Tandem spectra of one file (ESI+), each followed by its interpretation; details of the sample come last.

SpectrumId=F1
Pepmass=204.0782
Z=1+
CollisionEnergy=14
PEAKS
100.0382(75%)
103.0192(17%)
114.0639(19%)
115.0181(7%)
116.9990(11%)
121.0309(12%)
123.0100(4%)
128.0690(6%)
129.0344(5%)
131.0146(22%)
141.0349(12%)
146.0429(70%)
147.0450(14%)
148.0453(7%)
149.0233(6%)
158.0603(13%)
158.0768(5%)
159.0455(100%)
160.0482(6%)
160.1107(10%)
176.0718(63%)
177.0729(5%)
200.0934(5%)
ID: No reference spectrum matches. No formula scored well. By mass alone: 100.0382 C4H6NO2+. Elutes at 13.3 min.

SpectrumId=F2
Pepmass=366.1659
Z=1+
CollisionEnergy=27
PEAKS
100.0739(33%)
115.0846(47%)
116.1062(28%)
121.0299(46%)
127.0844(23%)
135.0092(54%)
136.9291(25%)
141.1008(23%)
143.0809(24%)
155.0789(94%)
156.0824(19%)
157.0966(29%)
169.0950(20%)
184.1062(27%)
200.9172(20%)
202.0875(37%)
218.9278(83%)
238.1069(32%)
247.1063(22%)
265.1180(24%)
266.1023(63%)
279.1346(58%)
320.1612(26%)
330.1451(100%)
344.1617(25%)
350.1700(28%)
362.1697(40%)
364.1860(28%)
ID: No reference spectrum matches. No formula scored well. Precursor loses 2 H2O to 330.1451, CH2O2 to 320.1612. By mass alone: 116.1062 C6H14NO+. Elutes at 13.4 min.

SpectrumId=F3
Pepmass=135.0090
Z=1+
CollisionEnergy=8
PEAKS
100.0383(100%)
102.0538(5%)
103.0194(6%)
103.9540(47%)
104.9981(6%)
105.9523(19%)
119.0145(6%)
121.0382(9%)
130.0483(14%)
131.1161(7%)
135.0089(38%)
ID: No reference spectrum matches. No formula scored well. By mass alone: 100.0383 C4H6NO2+. Elutes at 13.0 min.

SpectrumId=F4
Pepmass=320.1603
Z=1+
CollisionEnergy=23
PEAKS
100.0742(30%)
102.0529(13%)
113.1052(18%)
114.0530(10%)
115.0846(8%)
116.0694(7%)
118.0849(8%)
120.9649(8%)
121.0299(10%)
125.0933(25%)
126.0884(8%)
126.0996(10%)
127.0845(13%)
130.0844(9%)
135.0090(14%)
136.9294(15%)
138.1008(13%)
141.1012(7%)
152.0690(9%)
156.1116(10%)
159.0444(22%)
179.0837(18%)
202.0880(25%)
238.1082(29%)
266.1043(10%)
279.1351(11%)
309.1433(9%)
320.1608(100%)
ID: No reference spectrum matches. No formula scored well. By mass alone: 156.1116 C7H14N3O+, 138.1008 C7H12N3+, 118.0849 C5H12NO2+, 116.0694 C5H10NO2+. Elutes at 13.5 min.

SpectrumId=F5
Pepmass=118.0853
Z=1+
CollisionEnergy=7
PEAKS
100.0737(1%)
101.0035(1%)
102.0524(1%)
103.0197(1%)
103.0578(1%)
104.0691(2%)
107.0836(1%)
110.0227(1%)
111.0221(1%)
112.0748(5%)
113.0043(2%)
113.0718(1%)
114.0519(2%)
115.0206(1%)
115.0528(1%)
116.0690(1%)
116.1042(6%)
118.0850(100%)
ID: Ion formula C5H12NO2+; adduct and structure open. This scan alone may not settle the call. Elutes at 13.4 min.

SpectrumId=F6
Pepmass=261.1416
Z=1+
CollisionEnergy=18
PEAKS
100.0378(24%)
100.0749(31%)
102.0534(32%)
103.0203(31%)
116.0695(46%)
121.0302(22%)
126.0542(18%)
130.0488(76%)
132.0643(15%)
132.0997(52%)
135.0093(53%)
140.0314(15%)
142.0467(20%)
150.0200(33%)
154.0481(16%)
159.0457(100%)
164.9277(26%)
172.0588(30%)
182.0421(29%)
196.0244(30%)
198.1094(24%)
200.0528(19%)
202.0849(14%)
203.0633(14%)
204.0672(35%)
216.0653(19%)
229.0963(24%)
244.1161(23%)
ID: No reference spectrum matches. No formula scored well. Precursor loses NH3 to 244.1161, C5H7NO3 to 132.0997. By mass alone: 132.0643 C5H10NO3+, 130.0488 C5H8NO3+, 116.0695 C5H10NO2+, 102.0534 C4H8NO2+, 100.0378 C4H6NO2+. Elutes at 13.3 min.

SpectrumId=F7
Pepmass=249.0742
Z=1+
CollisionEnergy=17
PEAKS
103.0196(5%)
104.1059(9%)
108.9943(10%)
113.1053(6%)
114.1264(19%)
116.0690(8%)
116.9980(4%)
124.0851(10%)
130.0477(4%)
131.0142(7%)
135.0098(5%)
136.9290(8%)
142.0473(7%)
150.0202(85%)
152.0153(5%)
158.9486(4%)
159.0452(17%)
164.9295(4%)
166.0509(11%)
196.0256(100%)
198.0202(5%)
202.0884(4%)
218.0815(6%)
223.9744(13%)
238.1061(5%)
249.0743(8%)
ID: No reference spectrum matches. No formula scored well. By mass alone: 124.0851 C6H10N3+, 116.0690 C5H10NO2+, 104.1059 C5H14NO+. Elutes at 13.1 min.

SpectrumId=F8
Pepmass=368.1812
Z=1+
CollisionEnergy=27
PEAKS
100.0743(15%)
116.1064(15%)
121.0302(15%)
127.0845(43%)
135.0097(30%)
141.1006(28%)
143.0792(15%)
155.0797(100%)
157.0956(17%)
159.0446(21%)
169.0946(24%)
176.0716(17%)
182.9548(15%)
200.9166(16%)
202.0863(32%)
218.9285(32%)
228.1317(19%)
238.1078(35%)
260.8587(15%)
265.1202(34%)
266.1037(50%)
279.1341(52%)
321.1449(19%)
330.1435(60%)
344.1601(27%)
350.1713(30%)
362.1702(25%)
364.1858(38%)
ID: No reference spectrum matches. No formula scored well. Precursor loses H2O to 350.1713. By mass alone: 116.1064 C6H14NO+. Elutes at 13.3 min.

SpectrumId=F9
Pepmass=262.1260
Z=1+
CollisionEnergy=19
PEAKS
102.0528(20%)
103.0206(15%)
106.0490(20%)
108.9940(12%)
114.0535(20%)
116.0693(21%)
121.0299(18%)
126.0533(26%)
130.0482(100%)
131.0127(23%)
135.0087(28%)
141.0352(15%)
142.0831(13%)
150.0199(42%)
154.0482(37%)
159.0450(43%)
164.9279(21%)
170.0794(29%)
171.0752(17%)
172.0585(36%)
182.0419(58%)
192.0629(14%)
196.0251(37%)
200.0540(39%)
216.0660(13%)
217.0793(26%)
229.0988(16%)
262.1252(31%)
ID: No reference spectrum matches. No formula scored well. Precursor loses C6H10O4 to 116.0693. By mass alone: 130.0482 C5H8NO3+, 116.0693 C5H10NO2+, 114.0535 C5H8NO2+, 106.0490 C3H8NO3+. Elutes at 13.1 min.

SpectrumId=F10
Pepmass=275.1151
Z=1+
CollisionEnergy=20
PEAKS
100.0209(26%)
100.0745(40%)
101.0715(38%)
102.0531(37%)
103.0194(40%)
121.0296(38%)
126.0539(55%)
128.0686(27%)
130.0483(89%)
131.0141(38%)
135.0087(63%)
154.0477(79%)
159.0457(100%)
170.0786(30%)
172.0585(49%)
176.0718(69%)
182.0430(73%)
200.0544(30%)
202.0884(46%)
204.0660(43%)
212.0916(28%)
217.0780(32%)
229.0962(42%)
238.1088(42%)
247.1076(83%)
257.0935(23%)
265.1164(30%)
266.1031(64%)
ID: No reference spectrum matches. Ranked ion formulas (unconfirmed): C10H19N4O3S+ (80% of fragment height). By mass alone: 130.0483 C5H8NO3+. Elutes at 13.3 min.

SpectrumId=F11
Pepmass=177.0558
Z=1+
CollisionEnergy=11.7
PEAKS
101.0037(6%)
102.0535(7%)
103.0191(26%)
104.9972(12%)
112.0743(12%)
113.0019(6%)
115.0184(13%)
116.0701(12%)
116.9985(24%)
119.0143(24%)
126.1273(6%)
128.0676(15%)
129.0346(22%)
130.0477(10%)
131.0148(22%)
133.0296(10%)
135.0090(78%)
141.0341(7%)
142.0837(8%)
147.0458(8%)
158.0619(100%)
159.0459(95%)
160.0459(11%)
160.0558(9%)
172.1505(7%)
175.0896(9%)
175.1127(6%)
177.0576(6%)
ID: Likely iron adduct ion: FeC6H17O2+. This scan alone may not settle the call. Estimated probability 0.83. Elutes at 13.3 min.

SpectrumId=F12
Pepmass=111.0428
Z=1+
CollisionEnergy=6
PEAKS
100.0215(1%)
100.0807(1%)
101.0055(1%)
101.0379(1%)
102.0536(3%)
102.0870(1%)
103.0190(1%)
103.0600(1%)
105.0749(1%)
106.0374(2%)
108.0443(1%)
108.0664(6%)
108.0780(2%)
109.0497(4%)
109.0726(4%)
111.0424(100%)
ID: Tentative composition C6H7O2+. May be an in-source fragment. Elutes at 13.5 min.

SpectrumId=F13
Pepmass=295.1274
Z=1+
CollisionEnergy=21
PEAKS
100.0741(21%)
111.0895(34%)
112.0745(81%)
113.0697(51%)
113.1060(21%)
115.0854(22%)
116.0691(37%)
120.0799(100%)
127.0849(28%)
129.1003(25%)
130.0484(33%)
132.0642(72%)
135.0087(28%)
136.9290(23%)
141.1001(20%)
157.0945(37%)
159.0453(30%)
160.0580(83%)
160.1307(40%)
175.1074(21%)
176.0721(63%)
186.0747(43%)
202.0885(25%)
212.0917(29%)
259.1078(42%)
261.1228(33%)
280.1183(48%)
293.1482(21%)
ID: Tentative composition C14H19N2O5+. Elutes at 13.6 min.

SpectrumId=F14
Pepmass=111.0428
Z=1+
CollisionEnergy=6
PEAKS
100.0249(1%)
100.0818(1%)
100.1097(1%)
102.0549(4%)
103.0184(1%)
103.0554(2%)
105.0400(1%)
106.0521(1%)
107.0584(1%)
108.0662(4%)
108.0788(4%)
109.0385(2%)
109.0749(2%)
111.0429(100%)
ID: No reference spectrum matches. No formula scored well. Elutes at 13.1 min.

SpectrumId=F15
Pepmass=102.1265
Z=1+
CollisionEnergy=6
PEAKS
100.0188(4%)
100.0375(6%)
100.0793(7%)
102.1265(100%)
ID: Ion formula C6H16N+; adduct and structure open. May be an in-source fragment. Elutes at 13.2 min.

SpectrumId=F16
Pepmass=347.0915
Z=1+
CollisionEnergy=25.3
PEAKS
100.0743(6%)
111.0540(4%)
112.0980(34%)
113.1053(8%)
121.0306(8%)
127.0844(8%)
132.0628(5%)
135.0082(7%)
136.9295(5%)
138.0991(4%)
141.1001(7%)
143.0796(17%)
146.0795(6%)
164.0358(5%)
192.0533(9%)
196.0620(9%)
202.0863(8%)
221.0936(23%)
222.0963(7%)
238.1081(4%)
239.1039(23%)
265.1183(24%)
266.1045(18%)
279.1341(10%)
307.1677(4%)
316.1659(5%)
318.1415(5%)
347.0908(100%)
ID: Likely formula C10H22N2O7S2 ([M+H]+, ion C10H23N2O7S2+). Estimated probability 0.81. Elutes at 13.6 min.
Annotated peaks: 347.0908: C10H23N2O7S2+ (precursor); 266.1045: C10H20NO5S+; 265.1183: C10H21N2O4S+; 239.1039: C8H19N2O4S+; 238.1081: C9H20NO4S+; 221.0936: C8H17N2O3S+; 196.0620: C6H14NO4S+; 164.0358: C5H10NO3S+; 146.0795: C6H12NO3+; 143.0796: C6H11N2O2+; 141.1001: C7H13N2O+; 121.0306: C4H9O2S+; 111.0540: C5H7N2O+; 100.0743: C5H10NO+
Ranked candidates for C10H22N2O7S2 [M+H]+: 0.12 O=S(=O)(O)CCOCCN1CCN(CCS(=O)(=O)O)CC1 (in silico); 0.88 something else

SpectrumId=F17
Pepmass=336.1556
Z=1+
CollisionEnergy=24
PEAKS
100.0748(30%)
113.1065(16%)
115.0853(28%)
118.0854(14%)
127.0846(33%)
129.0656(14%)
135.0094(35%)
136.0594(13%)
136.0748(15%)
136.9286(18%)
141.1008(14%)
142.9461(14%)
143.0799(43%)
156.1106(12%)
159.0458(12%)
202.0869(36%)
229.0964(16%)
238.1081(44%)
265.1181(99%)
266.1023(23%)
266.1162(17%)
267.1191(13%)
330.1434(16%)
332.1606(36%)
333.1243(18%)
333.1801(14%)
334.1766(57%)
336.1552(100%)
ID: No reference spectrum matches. No formula scored well. By mass alone: 143.0799 C6H11N2O2+, 136.0748 C8H10NO+, 118.0854 C5H12NO2+, 115.0853 C5H11N2O+, 113.1065 C6H13N2+. Elutes at 13.2 min.

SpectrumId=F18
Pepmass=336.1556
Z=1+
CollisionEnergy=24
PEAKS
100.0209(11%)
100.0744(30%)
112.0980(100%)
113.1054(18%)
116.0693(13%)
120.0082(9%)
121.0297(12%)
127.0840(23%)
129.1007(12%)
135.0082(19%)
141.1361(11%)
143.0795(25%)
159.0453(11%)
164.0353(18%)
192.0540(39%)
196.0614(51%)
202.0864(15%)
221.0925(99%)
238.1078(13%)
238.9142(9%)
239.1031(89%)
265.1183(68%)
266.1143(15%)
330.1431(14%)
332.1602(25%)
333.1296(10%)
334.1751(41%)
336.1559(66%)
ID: Likely metal adduct ion. Estimated probability 0.52. Elutes at 13.6 min.

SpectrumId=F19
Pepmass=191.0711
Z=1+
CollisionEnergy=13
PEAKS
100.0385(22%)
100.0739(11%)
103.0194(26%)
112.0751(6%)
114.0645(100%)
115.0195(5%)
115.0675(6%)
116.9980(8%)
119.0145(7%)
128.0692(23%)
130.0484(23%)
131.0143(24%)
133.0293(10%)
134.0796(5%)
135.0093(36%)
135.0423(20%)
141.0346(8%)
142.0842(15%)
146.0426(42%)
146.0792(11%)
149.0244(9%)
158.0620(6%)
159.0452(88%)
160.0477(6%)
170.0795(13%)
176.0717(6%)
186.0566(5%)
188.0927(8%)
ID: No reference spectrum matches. No formula scored well. Precursor loses CH4O to 159.0452, C4H8 to 135.0093. By mass alone: 114.0645 C4H8N3O+, 112.0751 C6H10NO+. Elutes at 13.6 min.

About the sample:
Species: Homo sapiens
MS platform: Agilent 6550 QTOF
Method: HILIC positive mode
Material: follicular fluid
This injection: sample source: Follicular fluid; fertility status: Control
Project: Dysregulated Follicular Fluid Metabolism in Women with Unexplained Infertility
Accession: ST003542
